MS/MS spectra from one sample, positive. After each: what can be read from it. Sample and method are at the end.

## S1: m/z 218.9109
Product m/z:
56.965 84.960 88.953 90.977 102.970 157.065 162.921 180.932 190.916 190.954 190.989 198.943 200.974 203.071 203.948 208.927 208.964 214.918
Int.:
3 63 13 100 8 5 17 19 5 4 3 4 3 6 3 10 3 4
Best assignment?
Likely inorganic or metal-containing ion. Estimated probability 0.65. Retention time: 0.6 min.

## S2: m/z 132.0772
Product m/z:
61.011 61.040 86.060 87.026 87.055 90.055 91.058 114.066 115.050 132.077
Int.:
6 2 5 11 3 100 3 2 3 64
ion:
- - - - - [C3H8NO2+ (CH2N2 lost)] - - - [precursor]
Identity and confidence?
Likely Creatine, CN(CC(=O)O)C(=N)N (C4H9N3O2, [M+H]+). Likely class: Carboxylic acids and derivatives. Estimated probability 0.83. Retention time: 0.7 min.
Ranked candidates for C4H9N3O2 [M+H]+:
Creatine, CN(CC(=O)O)C(=N)N, p=0.83
none of these, p=0.17

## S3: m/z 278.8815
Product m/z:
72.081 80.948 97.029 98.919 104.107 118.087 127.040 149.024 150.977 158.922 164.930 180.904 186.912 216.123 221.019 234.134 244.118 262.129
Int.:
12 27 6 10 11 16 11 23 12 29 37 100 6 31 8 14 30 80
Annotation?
Losses from the precursor: H3PO4 to 180.904. Low-mass fragments fit 72.081 C4H10N+. Retention time: 0.8 min.

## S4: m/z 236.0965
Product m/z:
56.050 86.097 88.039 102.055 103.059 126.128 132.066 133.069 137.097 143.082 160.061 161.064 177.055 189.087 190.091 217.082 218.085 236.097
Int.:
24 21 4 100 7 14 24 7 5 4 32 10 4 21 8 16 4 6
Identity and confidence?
Tentatively Ethylenediaminetriacetic acid, O=C(O)CNCCN(CC(=O)O)CC(=O)O (C8H14N2O6, [M+H]+). Likely class: Carboxylic acids and derivatives. The selected precursor is its M+1 isotope peak. Estimated probability 0.66. Retention time: 3.6 min.

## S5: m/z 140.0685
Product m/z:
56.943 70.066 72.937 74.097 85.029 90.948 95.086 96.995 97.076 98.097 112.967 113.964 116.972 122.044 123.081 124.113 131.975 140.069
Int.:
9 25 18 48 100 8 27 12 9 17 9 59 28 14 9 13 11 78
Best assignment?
Low-mass fragments fit 70.066 C4H8N+. Possible markers: 70.066 (proline immonium). Retention time: 4.0 min.

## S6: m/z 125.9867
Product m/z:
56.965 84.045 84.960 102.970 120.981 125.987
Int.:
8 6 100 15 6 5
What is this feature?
Reads as calcium adduct ion (CaC3H4NO2+). Estimated probability 0.65. Retention time: 6.0 min.

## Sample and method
Organism: Rattus norvegicus
Instrument: Q Exactive
This injection: time: baseline; sex: male
Title: Nicotine Feeding Response Metabolomics
Tags: nicotine, untargetted metabolomics
MassIVE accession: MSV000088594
